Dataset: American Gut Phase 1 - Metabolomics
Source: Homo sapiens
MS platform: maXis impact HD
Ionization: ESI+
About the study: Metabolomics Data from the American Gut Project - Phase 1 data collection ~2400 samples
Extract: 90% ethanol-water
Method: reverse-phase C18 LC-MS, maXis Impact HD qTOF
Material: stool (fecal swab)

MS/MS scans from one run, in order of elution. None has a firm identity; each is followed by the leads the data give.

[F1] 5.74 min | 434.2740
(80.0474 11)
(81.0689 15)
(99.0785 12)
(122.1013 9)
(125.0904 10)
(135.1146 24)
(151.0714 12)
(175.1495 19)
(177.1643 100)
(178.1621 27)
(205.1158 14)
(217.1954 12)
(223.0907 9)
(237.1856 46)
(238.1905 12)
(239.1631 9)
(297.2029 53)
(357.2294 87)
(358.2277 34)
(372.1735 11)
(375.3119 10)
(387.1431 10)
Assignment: Ion formula probably C21H40NO8+.
Assigned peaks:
  81.0689 C6H9+
  99.0785 C6H11O+
  135.1146 C10H15+
  177.1643 C13H21+
  217.1954 C16H25+
  237.1856 C15H25O2+ loss of C6H15NO6
  239.1631 C14H23O3+ loss of C7H17NO5
  297.2029 C17H29O4+ loss of C4H11NO4

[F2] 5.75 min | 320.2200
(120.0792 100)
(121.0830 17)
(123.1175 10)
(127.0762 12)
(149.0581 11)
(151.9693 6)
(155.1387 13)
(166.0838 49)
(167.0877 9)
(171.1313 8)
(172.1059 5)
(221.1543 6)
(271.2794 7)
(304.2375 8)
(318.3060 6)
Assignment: Tentative formulas, best first: C19H30NO3+ (47% of fragment height). If right, neutral C19H29NO3, [M+H]+. Assuming C19H30NO3+: peaks explained: 221.1543 C14H21O2+, 166.0838 C9H12NO2+, 149.0581 C9H9O2+, 123.1175 C9H15+, 120.0792 C8H10N+. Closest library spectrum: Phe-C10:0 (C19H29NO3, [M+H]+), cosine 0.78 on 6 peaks; too weak to name it.

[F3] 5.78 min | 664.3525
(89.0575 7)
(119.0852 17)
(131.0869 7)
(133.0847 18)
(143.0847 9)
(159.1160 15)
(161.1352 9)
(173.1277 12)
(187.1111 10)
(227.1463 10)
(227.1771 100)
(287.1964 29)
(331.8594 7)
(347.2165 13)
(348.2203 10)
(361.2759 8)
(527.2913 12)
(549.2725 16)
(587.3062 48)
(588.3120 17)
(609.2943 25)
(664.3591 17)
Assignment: Ion formula probably C31H54NO14+. This ion alone may not settle the call.
Assigned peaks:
  119.0852 C9H11+
  133.0847 C6H13O3+
  143.0847 C11H11+
  159.1160 C12H15+
  187.1111 C13H15O+
  227.1771 C17H23+
  287.1964 C19H27O2+
  347.2165 C21H31O4+
  587.3062 C29H47O12+ loss of C2H7NO2

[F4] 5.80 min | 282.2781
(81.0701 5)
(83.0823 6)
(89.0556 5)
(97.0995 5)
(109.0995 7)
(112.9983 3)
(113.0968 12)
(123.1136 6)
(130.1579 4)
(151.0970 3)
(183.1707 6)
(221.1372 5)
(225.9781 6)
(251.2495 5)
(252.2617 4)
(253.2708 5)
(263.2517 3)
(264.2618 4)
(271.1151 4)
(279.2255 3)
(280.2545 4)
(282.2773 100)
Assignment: Likely formula C18H35NO ([M+H]+, ion C18H36NO+).

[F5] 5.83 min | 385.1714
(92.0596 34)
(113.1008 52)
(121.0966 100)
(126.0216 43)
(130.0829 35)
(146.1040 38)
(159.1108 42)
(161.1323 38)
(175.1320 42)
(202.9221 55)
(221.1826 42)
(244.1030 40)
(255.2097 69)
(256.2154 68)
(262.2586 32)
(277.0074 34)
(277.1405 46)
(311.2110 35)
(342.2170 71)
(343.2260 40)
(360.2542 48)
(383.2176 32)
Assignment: Ion formula probably C21H25N2O5+. This scan alone may not settle the call.

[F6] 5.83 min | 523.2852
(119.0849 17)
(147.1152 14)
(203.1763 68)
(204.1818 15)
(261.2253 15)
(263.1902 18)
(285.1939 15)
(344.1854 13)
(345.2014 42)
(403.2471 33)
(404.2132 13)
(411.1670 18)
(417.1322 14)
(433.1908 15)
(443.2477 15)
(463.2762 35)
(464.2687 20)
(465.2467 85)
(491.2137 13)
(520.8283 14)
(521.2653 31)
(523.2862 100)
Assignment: Ion formula probably C26H44NaO9+. This scan alone may not settle the call.

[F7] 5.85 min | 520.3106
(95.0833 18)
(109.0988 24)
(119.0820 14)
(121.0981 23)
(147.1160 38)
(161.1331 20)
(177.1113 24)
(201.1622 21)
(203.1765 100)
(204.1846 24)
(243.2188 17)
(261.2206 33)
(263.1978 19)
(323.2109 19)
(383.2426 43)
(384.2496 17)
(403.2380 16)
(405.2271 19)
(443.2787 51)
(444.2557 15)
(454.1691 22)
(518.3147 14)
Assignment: Composition C25H46NO10+; not identified further. This scan alone may not settle the call.
Assigned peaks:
  147.1160 C11H15+
  161.1331 C12H17+
  177.1113 C8H17O4+
  201.1622 C15H21+
  203.1765 C15H23+
  261.2206 C18H29O+
  263.1978 C17H27O2+
  383.2426 C21H35O6+ loss of C4H11NO4
  384.2496 C24H34NO3+ loss of CH12O7
  405.2271 C23H33O6+ loss of C2H13NO4
  443.2787 C20H43O10+ loss of C5H3N
  444.2557 C22H38NO8+ loss of C3H8O2

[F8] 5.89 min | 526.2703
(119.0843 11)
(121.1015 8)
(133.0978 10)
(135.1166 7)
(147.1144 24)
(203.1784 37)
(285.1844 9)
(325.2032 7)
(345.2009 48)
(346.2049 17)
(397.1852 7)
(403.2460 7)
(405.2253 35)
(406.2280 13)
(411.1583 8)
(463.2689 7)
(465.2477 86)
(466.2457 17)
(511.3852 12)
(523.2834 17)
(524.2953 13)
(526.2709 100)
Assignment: Losses from the precursor: C2H4O2 to 466.2457. Low-mass fragments fit 135.1166 C10H15+, 121.1015 C9H13+.

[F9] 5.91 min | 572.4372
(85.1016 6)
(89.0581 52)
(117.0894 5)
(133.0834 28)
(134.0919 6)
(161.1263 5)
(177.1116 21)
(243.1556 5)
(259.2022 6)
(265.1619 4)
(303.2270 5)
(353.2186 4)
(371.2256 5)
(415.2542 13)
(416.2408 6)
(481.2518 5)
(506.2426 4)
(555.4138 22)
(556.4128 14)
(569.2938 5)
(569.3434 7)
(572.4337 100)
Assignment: Ion formula probably C28H62NO10+. This scan alone may not settle the call.
Candidates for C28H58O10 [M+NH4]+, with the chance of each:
  CCCCCCCCCCOCCOCCOCCOCCOCCOCCOCCOCCOCCO, p=0.13
  other, p=0.87
Assigned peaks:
  85.1016 C6H13+
  89.0581 C4H9O2+
  117.0894 C6H13O2+
  177.1116 C8H17O4+
  243.1556 C13H23O4+
  259.2022 C18H27O+
  265.1619 C12H25O6+
  371.2256 C16H35O9+
  415.2542 C18H39O10+ loss of C10H23N
  572.4337 C28H62NO10+ precursor

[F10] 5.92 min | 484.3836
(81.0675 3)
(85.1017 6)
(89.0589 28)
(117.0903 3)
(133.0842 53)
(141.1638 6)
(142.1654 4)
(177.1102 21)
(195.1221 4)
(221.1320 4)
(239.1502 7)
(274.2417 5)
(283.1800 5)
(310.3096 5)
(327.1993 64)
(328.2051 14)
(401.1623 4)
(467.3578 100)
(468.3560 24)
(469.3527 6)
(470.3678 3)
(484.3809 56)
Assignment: [M+NH4]+ of C24H50O8; a weak lead is CCCCCCCCCCOCCOCCOCCOCCOCCOCCOCCO or something close to it. Likely class: Organooxygen compounds.
Candidates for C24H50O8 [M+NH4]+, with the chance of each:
  CCCCCCCCCCOCCOCCOCCOCCOCCOCCOCCO, p=0.56
  CC(C)CCCCCCCOCCOCCOCCOCCOCCOCCOCCO, p=0.06
  other, p=0.38
Assigned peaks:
  85.1017 C6H13+
  89.0589 C4H9O2+
  133.0842 C6H13O3+
  141.1638 C10H21+
  177.1102 C8H17O4+
  327.1993 C14H31O8+ loss of C10H23N
  467.3578 C24H51O8+ loss of NH3
  484.3809 C24H54NO8+ precursor

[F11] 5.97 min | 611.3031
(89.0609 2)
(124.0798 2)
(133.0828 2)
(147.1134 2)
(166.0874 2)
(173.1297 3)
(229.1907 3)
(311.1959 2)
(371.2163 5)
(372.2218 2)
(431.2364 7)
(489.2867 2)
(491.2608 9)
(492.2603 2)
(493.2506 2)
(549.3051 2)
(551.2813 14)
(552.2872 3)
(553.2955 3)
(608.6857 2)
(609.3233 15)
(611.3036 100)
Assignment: Ion formula probably C29H48NaO12+. This scan alone may not settle the call.
Assigned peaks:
  371.2163 C21H32NaO4+
  431.2364 C23H36NaO6+ loss of C6H12O6
  549.3051 C28H46NaO9+ loss of CH2O3
  611.3036 C29H48NaO12+ precursor

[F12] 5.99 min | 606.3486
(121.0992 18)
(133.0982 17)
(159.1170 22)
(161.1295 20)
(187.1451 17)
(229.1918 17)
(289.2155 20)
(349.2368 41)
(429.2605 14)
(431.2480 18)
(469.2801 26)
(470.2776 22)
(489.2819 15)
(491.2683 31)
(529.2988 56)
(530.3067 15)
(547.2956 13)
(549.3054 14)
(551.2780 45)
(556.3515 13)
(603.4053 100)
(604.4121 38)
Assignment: Ion formula probably C29H52NO12+. This scan alone may not settle the call.
Assigned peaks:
  121.0992 C9H13+
  159.1170 C12H15+
  229.1918 C17H25+
  289.2155 C19H29O2+
  349.2368 C21H33O4+
  429.2605 C26H37O5+ loss of C3H15NO7
  431.2480 C18H39O11+ loss of C11H13NO
  489.2819 C28H41O7+ loss of CH11NO5
  529.2988 C27H45O10+ loss of C2H7NO2

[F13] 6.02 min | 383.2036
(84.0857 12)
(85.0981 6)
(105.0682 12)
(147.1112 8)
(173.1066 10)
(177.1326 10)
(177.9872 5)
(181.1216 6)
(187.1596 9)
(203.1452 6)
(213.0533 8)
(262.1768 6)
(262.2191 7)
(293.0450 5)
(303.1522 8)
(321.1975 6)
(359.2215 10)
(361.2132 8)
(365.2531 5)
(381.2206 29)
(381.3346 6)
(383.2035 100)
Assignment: Low-mass fragments fit 147.1112 C6H15N2O2+.

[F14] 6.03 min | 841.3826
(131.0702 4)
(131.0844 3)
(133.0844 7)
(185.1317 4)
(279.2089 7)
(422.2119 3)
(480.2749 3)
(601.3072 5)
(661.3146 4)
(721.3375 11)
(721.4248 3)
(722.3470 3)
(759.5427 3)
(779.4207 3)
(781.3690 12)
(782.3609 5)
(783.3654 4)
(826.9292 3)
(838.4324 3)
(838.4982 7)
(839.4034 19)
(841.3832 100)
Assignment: Ion formula probably C39H62NaO18+. This ion alone may not settle the call.
Assigned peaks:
  131.0702 C6H11O3+
  131.0844 C10H11+
  133.0844 C6H13O3+
  185.1317 C14H17+
  601.3072 C26H49O15+
  661.3146 C33H50NaO12+ loss of C6H12O6
  841.3832 C39H62NaO18+ precursor

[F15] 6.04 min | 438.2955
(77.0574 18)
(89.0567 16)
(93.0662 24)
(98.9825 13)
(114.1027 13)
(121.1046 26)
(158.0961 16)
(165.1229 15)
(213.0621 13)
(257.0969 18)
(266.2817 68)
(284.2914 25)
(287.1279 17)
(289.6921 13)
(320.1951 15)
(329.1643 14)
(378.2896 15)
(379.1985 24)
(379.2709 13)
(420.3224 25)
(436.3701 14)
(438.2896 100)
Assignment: Composition C21H45NO6P+; not identified further. This scan alone may not settle the call.

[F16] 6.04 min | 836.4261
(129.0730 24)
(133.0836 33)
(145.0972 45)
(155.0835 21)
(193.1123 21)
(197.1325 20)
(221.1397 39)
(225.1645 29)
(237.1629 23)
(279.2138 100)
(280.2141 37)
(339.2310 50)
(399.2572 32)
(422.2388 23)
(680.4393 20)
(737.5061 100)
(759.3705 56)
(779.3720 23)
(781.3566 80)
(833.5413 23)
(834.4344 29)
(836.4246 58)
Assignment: Ion formula probably C39H66NO18+. This scan alone may not settle the call.
Assigned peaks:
  155.0835 C12H11+
  197.1325 C15H17+
  225.1645 C17H21+
  237.1629 C18H21+
  279.2138 C14H31O5+
  339.2310 C23H31O2+
  399.2572 C18H39O9+
  422.2388 C19H36NO9+
  680.4393 C37H62NO10+ loss of C2H4O8
  759.3705 C37H59O16+ loss of C2H7NO2
  779.3720 C36H59O18+ loss of C3H7N
  836.4246 C39H66NO18+ precursor

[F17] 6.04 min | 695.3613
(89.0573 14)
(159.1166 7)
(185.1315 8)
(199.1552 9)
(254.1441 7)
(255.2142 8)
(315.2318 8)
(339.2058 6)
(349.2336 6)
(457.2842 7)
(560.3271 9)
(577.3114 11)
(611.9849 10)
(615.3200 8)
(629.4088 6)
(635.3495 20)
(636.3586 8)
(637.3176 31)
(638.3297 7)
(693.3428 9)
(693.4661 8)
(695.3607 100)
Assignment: Ion formula probably C36H55O13+. This scan alone may not settle the call.

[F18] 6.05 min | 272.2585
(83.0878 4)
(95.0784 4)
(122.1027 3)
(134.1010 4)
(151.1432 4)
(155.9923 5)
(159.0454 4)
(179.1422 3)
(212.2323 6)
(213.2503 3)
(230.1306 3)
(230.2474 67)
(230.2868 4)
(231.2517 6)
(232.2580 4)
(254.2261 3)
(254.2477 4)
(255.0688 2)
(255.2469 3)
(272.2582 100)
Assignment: Likely formula C16H33NO2 ([M+H]+, ion C16H34NO2+). This scan alone may not settle the call.
Assigned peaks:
  230.2474 C14H32NO+ loss of C2H2O
  254.2477 C16H32NO+ loss of H2O
  272.2582 C16H34NO2+ precursor

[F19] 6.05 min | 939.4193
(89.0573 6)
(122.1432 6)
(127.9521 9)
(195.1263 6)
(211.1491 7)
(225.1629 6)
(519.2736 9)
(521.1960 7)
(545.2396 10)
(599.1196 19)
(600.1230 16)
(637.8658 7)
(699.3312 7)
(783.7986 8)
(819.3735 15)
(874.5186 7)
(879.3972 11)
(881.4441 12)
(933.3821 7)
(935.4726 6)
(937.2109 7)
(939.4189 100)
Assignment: Ion formula probably C44H68NaO20+.
Candidates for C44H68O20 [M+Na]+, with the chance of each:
  COC1C(O)C(OC2CCC3(C)C(CCC4C3CCC3(C)C(C5=CC(=O)OC5)C(OC(C)=O)CC43O)C2)OC(C)C1OC1OC(CO)C(OC2OC(CO)C(O)C(O)C2O)C(O)C1O, p=0.10
  COC1C(O)C(OC2CCC3(C)C(CCC4C3CCC3(C)C(C5=CC(=O)OC5)C(OC(C)=O)CC43O)C2)OC(C)C1OC1OC(COC2OC(CO)C(O)C(O)C2O)C(O)C(O)C1O, p=0.07
  other, p=0.83
Assigned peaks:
  225.1629 C17H21+
  939.4189 C44H68NaO20+ precursor

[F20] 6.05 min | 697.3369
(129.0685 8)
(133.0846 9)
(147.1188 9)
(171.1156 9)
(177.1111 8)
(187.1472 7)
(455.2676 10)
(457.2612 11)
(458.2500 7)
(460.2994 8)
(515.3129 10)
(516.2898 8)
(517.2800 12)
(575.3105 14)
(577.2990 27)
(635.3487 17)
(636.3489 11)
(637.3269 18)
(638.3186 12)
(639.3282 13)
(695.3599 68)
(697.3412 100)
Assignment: Ion formula probably C33H54NaO14+. This scan alone may not settle the call.
Assigned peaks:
  129.0685 C10H9+
  133.0846 C6H13O3+
  171.1156 C13H15+
  177.1111 C8H17O4+
  187.1472 C14H19+
  457.2612 C20H41O11+
  517.2800 C22H45O13+ loss of C11H9NaO
  575.3105 C30H48NaO9+ loss of C3H6O5
  697.3412 C33H54NaO14+ precursor

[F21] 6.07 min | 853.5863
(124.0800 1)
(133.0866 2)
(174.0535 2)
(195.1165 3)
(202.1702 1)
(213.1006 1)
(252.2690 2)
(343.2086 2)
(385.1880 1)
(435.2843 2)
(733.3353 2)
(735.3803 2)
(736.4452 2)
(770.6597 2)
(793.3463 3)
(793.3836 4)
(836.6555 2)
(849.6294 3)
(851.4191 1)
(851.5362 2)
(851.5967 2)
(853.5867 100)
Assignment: Ion formula probably C42H86NaO15+. This ion alone may not settle the call.

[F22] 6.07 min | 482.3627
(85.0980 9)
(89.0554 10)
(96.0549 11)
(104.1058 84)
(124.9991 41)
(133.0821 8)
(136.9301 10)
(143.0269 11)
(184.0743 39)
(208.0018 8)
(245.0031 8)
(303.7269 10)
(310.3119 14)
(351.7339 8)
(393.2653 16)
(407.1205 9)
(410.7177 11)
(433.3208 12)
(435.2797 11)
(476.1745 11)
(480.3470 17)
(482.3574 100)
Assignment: Composition C24H53NO6P+; not identified further. This scan alone may not settle the call.
